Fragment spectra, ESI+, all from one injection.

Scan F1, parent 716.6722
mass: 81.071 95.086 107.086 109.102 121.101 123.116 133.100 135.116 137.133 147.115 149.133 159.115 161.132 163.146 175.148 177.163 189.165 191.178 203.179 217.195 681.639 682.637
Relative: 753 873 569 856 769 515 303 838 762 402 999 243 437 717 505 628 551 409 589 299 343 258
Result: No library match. Formula candidates: C50H86NO+ 0.87. If C50H86NO+: fragment formulas: 217.195 C16H25+, 203.179 C15H23+, 191.178 C14H23+, 189.165 C14H21+, 177.163 C13H21+, 175.148 C13H19+, 161.132 C12H17+, 137.133 C10H17+, 133.100 C10H13+, 109.102 C8H13+, 107.086 C8H11+, 95.086 C7H11+. Observed at 19.5 min.

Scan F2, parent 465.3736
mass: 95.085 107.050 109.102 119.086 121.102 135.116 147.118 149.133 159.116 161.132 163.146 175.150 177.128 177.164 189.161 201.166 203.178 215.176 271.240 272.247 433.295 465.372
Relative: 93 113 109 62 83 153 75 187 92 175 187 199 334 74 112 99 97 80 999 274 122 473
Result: Tentative composition C32H49O2+. Observed at 19.5 min.
Assigned peaks: 95.085 C7H11+; 107.050 C7H7O+; 109.102 C8H13+; 119.086 C9H11+; 147.118 C11H15+; 159.116 C12H15+; 161.132 C12H17+; 177.128 C12H17O+; 177.164 C13H21+; 271.240 C20H31+; 465.372 C32H49O2+ precursor

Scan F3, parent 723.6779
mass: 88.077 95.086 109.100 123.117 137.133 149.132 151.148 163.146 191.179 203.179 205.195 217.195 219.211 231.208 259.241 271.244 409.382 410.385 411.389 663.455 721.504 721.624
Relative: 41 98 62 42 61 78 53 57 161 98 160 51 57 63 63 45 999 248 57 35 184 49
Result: Tentative composition C48H87N2O2+. Another ion of the same compound would help confirm this. Observed at 19.5 min.
Assigned peaks: 95.086 C7H11+; 109.100 C8H13+; 137.133 C10H17+; 151.148 C11H19+; 191.179 C14H23+; 203.179 C15H23+; 205.195 C15H25+; 217.195 C16H25+; 219.211 C16H27+; 231.208 C12H27N2O2+; 259.241 C19H31+; 409.382 C30H49+

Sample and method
Source given for the study: eudicotyledons
Acquired on: Maxis II q-TOF
Preparation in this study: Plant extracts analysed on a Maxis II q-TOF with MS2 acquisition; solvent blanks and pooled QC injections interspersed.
Material: stem
Project: Various plant parts
